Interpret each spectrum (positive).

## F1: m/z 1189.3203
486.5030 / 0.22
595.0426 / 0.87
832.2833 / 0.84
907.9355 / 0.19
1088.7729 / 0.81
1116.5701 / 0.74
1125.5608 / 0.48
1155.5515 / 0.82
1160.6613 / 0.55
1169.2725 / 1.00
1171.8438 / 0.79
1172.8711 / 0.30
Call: Best ion formula, uncertain: C54H61O30+. This scan alone may not settle the call. Some main peaks are unassigned, so the spectrum may be mixed. It comes off at 46.6 min. Collision energy 35.

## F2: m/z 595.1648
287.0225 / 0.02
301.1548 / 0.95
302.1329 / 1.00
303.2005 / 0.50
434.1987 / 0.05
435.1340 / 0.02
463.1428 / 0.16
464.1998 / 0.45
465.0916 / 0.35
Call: Best ion formula, uncertain: C27H31O15+. This scan alone may not settle the call. Some main peaks are unassigned, so the spectrum may be mixed. It comes off at 46.6 min. Collision energy 35.

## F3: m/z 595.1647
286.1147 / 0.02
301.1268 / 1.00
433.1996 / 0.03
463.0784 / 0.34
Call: Best ion formula, uncertain: C27H31O15+. This scan alone may not settle the call. It comes off at 46.6 min. Collision energy 35.

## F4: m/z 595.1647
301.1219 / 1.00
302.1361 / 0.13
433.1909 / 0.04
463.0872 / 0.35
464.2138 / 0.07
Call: Best ion formula, uncertain: C27H31O15+. This scan alone may not settle the call. It comes off at 46.6 min. Collision energy 35.

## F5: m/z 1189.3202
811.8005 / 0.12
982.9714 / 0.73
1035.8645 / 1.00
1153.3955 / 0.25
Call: Best ion formula, uncertain: C54H61O30+. This scan alone may not settle the call. Some main peaks are unassigned, so the spectrum may be mixed. It comes off at 46.6 min. Collision energy 35.

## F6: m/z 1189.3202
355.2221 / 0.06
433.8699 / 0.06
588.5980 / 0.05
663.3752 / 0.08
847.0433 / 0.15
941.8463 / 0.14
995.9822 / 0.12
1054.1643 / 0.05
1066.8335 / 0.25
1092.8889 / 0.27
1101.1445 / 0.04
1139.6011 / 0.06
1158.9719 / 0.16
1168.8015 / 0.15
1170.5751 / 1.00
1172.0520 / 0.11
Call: Best ion formula, uncertain: C54H61O30+. This scan alone may not settle the call. Some main peaks are unassigned, so the spectrum may be mixed. It comes off at 46.6 min. Collision energy 35.

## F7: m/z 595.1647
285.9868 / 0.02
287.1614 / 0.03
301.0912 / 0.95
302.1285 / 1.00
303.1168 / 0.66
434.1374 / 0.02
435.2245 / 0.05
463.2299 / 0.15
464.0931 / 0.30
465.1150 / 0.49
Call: Best ion formula, uncertain: C27H31O15+. It comes off at 46.6 min. Collision energy 35.

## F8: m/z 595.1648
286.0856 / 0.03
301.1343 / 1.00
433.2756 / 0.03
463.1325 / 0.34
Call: Best ion formula, uncertain: C27H31O15+. This scan alone may not settle the call. Some main peaks are unassigned, so the spectrum may be mixed. It comes off at 46.6 min. Collision energy 35.

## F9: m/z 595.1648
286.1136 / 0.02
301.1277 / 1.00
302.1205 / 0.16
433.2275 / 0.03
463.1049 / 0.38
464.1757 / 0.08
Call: Best ion formula, uncertain: C27H31O15+. This scan alone may not settle the call. It comes off at 46.6 min. Collision energy 35.

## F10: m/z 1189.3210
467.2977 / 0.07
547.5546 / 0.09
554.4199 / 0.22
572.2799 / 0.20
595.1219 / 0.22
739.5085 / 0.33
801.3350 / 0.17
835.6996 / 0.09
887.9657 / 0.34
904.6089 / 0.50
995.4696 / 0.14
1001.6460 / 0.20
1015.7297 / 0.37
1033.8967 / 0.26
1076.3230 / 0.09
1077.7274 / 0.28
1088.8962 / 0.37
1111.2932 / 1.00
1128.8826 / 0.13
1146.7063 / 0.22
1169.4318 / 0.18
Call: Best ion formula, uncertain: C54H61O30+. This scan alone may not settle the call. Some main peaks are unassigned, so the spectrum may be mixed. It comes off at 46.6 min. Collision energy 35.

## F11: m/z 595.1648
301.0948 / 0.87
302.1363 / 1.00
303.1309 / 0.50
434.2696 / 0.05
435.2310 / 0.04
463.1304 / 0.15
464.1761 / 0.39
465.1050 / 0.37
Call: Best ion formula, uncertain: C27H31O15+. This scan alone may not settle the call. It comes off at 46.6 min. Collision energy 35.

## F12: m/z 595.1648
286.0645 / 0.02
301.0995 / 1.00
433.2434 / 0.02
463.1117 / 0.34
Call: Best ion formula, uncertain: C27H31O15+. This scan alone may not settle the call. It comes off at 46.6 min. Collision energy 35.

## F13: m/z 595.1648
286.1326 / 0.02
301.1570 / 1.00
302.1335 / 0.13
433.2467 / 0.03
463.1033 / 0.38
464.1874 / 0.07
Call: Best ion formula, uncertain: C27H31O15+. This scan alone may not settle the call. It comes off at 46.6 min. Collision energy 35.

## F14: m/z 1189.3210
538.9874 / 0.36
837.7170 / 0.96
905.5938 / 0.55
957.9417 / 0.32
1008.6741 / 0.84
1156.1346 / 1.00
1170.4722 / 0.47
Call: Best ion formula, uncertain: C54H61O30+. This scan alone may not settle the call. Some main peaks are unassigned, so the spectrum may be mixed. It comes off at 46.6 min. Collision energy 35.

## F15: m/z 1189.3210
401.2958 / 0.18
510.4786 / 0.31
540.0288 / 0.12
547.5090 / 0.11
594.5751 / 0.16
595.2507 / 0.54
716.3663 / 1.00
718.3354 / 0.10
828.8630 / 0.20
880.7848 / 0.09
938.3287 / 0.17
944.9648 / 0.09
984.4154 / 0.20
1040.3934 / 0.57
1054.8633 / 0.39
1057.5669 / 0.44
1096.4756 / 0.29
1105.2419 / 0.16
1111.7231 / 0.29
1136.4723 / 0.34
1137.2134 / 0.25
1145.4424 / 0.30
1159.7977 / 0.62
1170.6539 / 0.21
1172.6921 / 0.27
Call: Best ion formula, uncertain: C54H61O30+. This scan alone may not settle the call. Some main peaks are unassigned, so the spectrum may be mixed. It comes off at 46.7 min. Collision energy 35.

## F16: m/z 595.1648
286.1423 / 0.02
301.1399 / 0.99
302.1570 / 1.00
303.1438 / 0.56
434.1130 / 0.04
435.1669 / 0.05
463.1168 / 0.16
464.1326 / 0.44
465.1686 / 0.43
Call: Best ion formula, uncertain: C27H31O15+. This scan alone may not settle the call. Some main peaks are unassigned, so the spectrum may be mixed. It comes off at 46.7 min. Collision energy 35.

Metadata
Listed for the study as a whole: Petroselinum crispum, blank sample
Mass spectrometer: LTQ-FT (Thermo Fisher Scientific)
This injection: organism: Petroselinum crispum; tissue: shoot; cultivar: Paramount; treatment: cultivation shelf grown, 34S labeled
Study: LC-MS analysis of parsley
Repository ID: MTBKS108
